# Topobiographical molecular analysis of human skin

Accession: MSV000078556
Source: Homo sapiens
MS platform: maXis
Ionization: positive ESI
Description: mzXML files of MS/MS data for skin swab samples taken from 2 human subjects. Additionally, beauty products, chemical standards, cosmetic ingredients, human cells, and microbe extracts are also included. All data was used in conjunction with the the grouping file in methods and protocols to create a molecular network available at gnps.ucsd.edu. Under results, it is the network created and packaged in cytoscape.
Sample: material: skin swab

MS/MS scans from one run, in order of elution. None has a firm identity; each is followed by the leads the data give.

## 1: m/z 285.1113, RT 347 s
105.0322 40% [C7H5O+]
106.0353 7%
118.9223 4%
155.1085 4%
163.0742 100% [C10H11O2+]
164.0766 18%
235.2077 5%
251.1996 5%
271.2242 6%
283.1449 4%
Best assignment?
Tentatively CC(COC(=O)c1ccccc1)OC(=O)c1ccccc1 (C17H16O4, [M+H]+). Likely class: Benzene and substituted derivatives.
Candidates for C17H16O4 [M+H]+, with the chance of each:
CC(COC(=O)c1ccccc1)OC(=O)c1ccccc1: 0.66
3-benzoyloxypropyl benzoate, O=C(OCCCOC(=O)c1ccccc1)c1ccccc1: 0.14
not listed: 0.20

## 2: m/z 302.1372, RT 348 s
105.0324 16% [C7H5O+]
163.0745 100% [C10H11O2+]
164.0779 10%
Identity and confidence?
Best ion formula, uncertain: C17H20NO4+. Another ion of the same compound would help confirm this.

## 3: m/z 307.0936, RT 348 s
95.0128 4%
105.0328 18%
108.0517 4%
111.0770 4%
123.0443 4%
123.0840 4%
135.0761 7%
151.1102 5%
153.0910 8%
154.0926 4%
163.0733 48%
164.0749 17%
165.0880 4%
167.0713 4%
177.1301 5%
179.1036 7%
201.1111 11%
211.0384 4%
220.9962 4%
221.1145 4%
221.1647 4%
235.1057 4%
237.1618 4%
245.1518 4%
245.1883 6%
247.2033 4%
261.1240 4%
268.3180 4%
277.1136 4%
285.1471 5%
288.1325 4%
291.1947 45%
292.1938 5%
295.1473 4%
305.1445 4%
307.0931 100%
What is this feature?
Best ion formula, uncertain: C17H16NaO4+.

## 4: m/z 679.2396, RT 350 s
145.0971 4% [C6H13N2O2+]
149.0640 4%
250.1577 4%
255.1380 6%
289.1562 6%
337.1048 47%
338.1098 15%
365.1350 100%
365.2827 5%
366.1368 26%
367.1395 9%
397.1992 6%
399.2186 4%
417.2337 4%
457.2538 4%
513.2003 4%
514.2638 5% [C32H32N7+]
535.2953 4%
581.3279 7%
677.3417 4%
677.4060 5%
What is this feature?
Best ion formula, uncertain: C35H35N8O5S+. This scan alone may not settle the call.
Candidates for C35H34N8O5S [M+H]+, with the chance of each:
[C-]#[N+]C(=Cc1cc2c(s1)-c1ccc(N(C)CCOC(=O)NCc3ccc(COc4nc(N)nc5nc[nH]c45)cc3)cc1C2(C)C)C(=O)OC: 0.18
COC(=O)C(C#N)=Cc1cc2c(s1)-c1ccc(N(C)CCOC(=O)NCc3ccc(COc4nc(N)nc5nc[nH]c45)cc3)cc1C2(C)C: 0.09
not listed: 0.73

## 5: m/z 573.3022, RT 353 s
98.9856 11%
107.0846 10% [C8H11+]
111.1152 9% [C8H15+]
188.1012 9%
191.0384 10%
191.0989 9%
203.1365 9%
207.0571 9%
209.1163 9% [C12H17O3+]
215.1158 9%
239.2360 9% [C16H31O+]
261.1069 29% [C8H22O7P+]
265.0906 9% [C10H17O8+]
301.0858 9%
313.2725 100% [C19H37O3+]
314.2712 17%
315.2867 10% [C19H39O3+]
335.0755 19% [C9H20O11P+]
337.0988 56%
338.1088 12%
365.1338 26%
365.1862 9%
366.1351 12%
369.2055 10%
369.2552 13%
415.2322 13%
431.2238 9%
515.3058 13%
537.2709 15%
537.3399 17%
540.3572 9%
555.2949 24% [C25H48O11P+ (loss of H2O)]
556.2907 12%
571.2654 12%
571.3641 11%
571.7756 9%
What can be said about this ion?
Probably LPI 16:0, C25H49O12P, as [M+H]+. This scan alone may not settle the call.

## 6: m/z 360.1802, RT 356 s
105.0325 26% [C7H5O+]
163.0742 100% [C10H11O2+]
164.0769 12%
Annotation?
[M+NH4]+ of C20H22O5; probably Di(propylene glycol) dibenzoate, CC(COCC(C)OC(=O)c1ccccc1)OC(=O)c1ccccc1 or a near isomer. Likely class: Benzene and substituted derivatives.
Candidates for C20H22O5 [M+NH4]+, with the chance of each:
Di(propylene glycol) dibenzoate, CC(COCC(C)OC(=O)c1ccccc1)OC(=O)c1ccccc1: 0.31
2-(2-benzoyloxypropoxy)propyl benzoate, CC(COC(=O)c1ccccc1)OCC(C)OC(=O)c1ccccc1: 0.14
2-(1-benzoyloxypropan-2-yloxy)propyl benzoate, CC(COC(=O)c1ccccc1)OC(C)COC(=O)c1ccccc1: 0.06
3-(3-benzoyloxypropoxy)propyl benzoate, O=C(OCCCOCCCOC(=O)c1ccccc1)c1ccccc1: 0.04
not listed: 0.45

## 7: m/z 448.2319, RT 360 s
105.0327 30% [C7H5O+]
106.0359 8%
107.0394 5%
124.9904 4%
127.0773 5%
133.0928 5%
139.0528 4% [C11H7+]
149.0591 41% [C9H9O2+]
150.0616 10%
159.0820 5%
159.1096 5%
159.9835 4%
163.0734 100% [C10H11O2+]
164.0798 13%
190.1245 5%
200.0202 5% [C7H6NO6+]
203.0997 4%
221.1263 5%
223.1353 4%
288.2003 4%
295.0823 4% [C14H15O7+]
301.0858 5%
303.1612 4%
339.1447 4% [C17H23O7+]
346.9734 4%
357.2407 4% [C23H33O3+ (loss of CHNO4)]
367.0998 8%
378.2144 4%
387.2347 5%
409.3081 7%
427.2016 4%
Identity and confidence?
Best ion formula, uncertain: C24H34NO7+.

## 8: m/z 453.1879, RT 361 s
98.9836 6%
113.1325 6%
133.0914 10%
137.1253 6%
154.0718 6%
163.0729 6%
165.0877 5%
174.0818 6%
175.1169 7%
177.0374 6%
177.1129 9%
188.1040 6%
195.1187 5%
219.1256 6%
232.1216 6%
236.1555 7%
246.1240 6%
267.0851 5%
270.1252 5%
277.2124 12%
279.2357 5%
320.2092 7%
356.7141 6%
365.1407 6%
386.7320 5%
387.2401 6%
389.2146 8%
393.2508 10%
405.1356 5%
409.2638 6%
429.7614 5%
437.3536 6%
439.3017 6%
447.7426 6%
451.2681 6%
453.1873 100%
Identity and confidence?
Best ion formula, uncertain: C24H30NaO7+. Another ion of the same compound would help confirm this.

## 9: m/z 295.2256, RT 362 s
93.0732 8%
95.0854 8% [C7H11+]
99.0779 7%
107.0472 8% [C7H7O+]
107.0828 7%
109.1006 13% [C8H13+]
115.0581 9%
119.0876 12%
127.1087 8%
131.0864 7% [C10H11+]
135.1161 44% [C10H15+]
137.1346 8%
141.0911 8% [C8H13O2+]
145.1025 8%
148.1185 8%
149.1303 16% [C11H17+]
151.1093 16% [C10H15O+]
160.9943 8%
161.1293 14%
163.1111 11% [C11H15O+]
177.1258 8% [C12H17O+]
179.0029 12%
179.1414 99% [C12H19O+]
189.1259 10%
195.1350 9% [C12H19O2+]
197.0156 10%
203.1421 10%
215.0225 12%
221.1563 13%
235.0081 10%
235.1634 12%
243.2100 8%
249.2191 8% [C17H29O+ (loss of CH2O2)]
277.2131 100% [C18H29O2+ (loss of H2O)]
278.2193 31%
279.2202 15%
What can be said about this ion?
Ion C18H31O3+, likely [M+H]+ of C18H30O3; structure open.

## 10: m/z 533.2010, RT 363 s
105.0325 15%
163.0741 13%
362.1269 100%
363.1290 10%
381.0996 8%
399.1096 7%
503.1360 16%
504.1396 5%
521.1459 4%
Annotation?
Tentatively C#CCN(Cc1cc2c(=O)[nH]c(C)nc2cc1C)c1ccc(C(=O)NC(CCc2nn[nH]n2)C(=O)O)c(F)c1 (C26H25FN8O4, [M+H]+). This scan alone may not settle the call.
Candidates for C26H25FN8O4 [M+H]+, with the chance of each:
C#CCN(Cc1cc2c(=O)[nH]c(C)nc2cc1C)c1ccc(C(=O)NC(CCc2nn[nH]n2)C(=O)O)c(F)c1: 0.60
not listed: 0.40

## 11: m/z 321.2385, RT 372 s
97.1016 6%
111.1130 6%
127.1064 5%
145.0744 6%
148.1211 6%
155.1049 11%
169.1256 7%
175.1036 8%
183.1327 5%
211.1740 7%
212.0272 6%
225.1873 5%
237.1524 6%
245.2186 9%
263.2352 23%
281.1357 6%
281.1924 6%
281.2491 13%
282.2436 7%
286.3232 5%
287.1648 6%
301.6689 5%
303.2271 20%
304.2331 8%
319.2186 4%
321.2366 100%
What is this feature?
Best ion formula, uncertain: C20H33O3+. This scan alone may not settle the call.

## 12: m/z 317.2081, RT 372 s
98.1033 4%
105.0333 18% [C7H5O+]
111.1157 11% [C8H15+]
149.0586 100% [C9H9O2+]
150.0630 16%
151.1125 5% [C10H15O+]
153.1291 5%
165.1243 4%
177.0936 10%
179.1427 6% [C12H19O+]
192.0674 4%
193.1545 4%
201.0731 4%
221.2287 6%
245.2240 9% [C18H29+ (loss of C2O3)]
246.2235 6%
263.2370 11%
297.1485 5%
317.2061 35% [C20H29O3+ precursor]
Identity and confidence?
Best ion formula, uncertain: C20H29O3+. This scan alone may not settle the call.

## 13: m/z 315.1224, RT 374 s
92.0556 6%
95.0826 7%
105.0332 42% [C7H5O+]
105.0677 6% [C8H9+]
111.1152 7%
117.0005 7%
135.0426 6% [C8H7O2+]
135.0795 6% [C9H11O+]
138.1382 7%
141.9916 6%
149.0579 100% [C9H9O2+]
149.1319 7%
150.0630 23%
151.0643 6%
151.1148 7%
163.1444 5%
165.1264 7%
170.1277 6%
177.0872 13%
178.0971 7%
181.1571 6%
191.1483 6%
197.1931 6%
198.1211 5%
203.1733 5%
207.1687 8%
245.0770 6% [C14H13O4+ (loss of C4H6O)]
246.2206 5%
257.1330 6%
262.0339 6%
263.2303 15%
279.2277 11%
299.0916 6% [C17H15O5+ (loss of CH4)]
299.2498 5%
313.1571 21%
313.2142 9%
Identity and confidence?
Tentatively Diethylene glycol dibenzoate, O=C(OCCOCCOC(=O)c1ccccc1)c1ccccc1 (C18H18O5, [M+H]+).
Candidates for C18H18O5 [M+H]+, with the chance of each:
Diethylene glycol dibenzoate, O=C(OCCOCCOC(=O)c1ccccc1)c1ccccc1: 0.56
not listed: 0.44

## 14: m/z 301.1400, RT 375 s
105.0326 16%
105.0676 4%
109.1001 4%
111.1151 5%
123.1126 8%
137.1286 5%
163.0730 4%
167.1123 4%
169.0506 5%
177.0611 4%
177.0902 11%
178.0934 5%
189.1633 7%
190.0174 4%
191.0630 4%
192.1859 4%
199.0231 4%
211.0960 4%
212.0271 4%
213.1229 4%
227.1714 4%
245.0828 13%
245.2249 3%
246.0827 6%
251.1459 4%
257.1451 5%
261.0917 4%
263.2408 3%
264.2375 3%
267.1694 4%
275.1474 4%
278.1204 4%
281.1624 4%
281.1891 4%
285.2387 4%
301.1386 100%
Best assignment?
Best ion formula, uncertain: C16H22NaO4+.

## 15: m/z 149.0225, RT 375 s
75.0530 6%
93.0348 7% [C6H5O+ (loss of C2O2)]
105.0324 29% [C7H5O+ (loss of CO2)]
119.0805 6%
121.0278 17% [C7H5O2+ (loss of CO)]
128.9462 5%
130.0063 8%
131.9963 6%
149.0223 100% [C8H5O3+ precursor]
Best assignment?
Best ion formula, uncertain: C8H5O3+. This scan alone may not settle the call.

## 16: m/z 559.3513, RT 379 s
93.0674 10%
101.0973 9% [C6H13O+]
105.0330 15% [C7H5O+]
125.0930 20%
141.0880 13%
147.0777 13%
147.1162 14% [C11H15+]
151.1117 10% [C10H15O+]
161.1371 16%
173.1514 11% [C10H21O2+]
194.1089 9%
197.1243 9%
201.1689 9%
215.1302 9%
227.1254 52% [C12H19O4+]
228.1306 13%
229.9185 9%
241.1554 9% [C17H21O+]
261.1078 18% [C15H17O4+]
361.2348 13%
371.2420 100% [C20H35O6+]
372.2426 25%
373.2435 20%
397.2191 33% [C21H33O7+]
398.2190 15%
409.2594 9% [C23H37O6+]
415.2303 50% [C21H35O8+]
416.2285 10%
421.3125 10% [C22H45O7+]
499.3444 12%
522.3603 10%
525.3232 9%
525.4599 10%
541.3309 57% [C29H49O9+ (loss of H2O)]
542.3494 13%
551.3801 10%
Best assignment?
Best ion formula, uncertain: C29H51O10+.
